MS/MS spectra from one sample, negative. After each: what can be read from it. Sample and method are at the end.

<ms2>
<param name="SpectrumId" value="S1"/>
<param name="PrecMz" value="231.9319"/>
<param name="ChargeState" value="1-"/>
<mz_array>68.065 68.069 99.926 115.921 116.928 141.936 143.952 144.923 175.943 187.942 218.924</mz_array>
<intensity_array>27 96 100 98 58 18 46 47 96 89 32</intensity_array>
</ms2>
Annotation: Reads as inorganic or metal-containing ion. It comes off at 10.4 min. Collision energy 30.

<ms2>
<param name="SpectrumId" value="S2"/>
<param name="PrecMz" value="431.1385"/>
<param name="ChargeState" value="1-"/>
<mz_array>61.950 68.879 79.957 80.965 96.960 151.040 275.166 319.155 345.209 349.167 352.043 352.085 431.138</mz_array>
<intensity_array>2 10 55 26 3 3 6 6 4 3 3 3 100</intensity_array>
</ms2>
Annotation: Tentative composition C19H27O9S-. It comes off at 10.4 min. Collision energy 30.
Peaks: 431.138: precursor | 319.155: C18H23O5- | 275.166: C17H23O3- | 151.040: C8H7O3- | 96.960: HO4S- | 80.965: HO3S-

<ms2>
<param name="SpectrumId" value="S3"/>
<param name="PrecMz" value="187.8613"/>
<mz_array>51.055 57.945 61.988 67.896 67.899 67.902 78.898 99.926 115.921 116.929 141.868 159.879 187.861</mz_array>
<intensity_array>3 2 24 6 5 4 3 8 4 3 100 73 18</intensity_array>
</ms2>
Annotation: Reads as inorganic or metal-containing ion. It comes off at 10.4 min. Collision energy 30.

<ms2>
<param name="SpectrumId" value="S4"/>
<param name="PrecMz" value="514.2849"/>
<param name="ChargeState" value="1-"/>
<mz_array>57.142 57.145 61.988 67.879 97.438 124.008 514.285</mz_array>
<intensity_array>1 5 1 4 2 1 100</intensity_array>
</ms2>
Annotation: Tentative composition C26H44NO7S-. This scan alone may not settle the call. It comes off at 10.4 min. Collision energy 30.

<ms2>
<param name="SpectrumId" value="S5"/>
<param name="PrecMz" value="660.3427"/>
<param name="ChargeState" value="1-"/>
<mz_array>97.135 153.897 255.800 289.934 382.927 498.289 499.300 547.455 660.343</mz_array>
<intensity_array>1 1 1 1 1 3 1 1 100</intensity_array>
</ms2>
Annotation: Tentative composition C32H54NO11S-. It comes off at 10.4 min. Collision energy 30.

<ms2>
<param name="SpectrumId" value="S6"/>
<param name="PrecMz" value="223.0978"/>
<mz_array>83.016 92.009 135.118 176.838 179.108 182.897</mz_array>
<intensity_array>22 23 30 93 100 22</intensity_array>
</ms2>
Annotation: Tentatively Olivetolcarboxylic acid, CCCCCc1cc(O)cc(O)c1C(=O)O (C12H16O4, [M-H]-). Some main peaks are unassigned, so the spectrum may be mixed. It comes off at 10.5 min. Collision energy 30.

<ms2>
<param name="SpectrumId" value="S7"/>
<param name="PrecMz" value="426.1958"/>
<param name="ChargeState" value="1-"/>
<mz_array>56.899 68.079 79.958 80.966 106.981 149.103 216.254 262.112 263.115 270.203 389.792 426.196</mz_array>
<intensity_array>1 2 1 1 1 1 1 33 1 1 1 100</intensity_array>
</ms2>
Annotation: Tentative composition C21H32NO6S-. It comes off at 10.5 min. Collision energy 30.
Peaks: 426.196: precursor | 262.112: C11H20NO4S-

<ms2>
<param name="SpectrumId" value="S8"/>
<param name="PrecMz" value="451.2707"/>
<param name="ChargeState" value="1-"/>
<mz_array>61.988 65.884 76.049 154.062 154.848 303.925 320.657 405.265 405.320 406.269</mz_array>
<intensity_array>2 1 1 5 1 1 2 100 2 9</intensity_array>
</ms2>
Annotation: The ion is C25H39O7-. This scan alone may not settle the call. It comes off at 10.6 min. Collision energy 30.
Peaks: 405.265: C24H37O5-

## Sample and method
MS platform: Thermo Scientific Q Exactive Plus
MassIVE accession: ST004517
